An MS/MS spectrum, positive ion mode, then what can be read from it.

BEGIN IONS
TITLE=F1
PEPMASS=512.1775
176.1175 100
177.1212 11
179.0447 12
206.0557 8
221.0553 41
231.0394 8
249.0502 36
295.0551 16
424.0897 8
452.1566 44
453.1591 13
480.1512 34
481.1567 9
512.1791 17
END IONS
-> Neutral losses: CH4O to 480.1512, C2H4O2 to 452.1566. No confident formula. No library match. RT 203 s.

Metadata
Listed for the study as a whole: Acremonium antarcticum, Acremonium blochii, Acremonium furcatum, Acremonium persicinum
MS platform: impact HD
Preparation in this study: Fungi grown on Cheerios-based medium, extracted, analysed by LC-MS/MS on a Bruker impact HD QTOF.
Method: LC-MS/MS, Bruker impact HD
Medium: Cheerios-based medium
Title: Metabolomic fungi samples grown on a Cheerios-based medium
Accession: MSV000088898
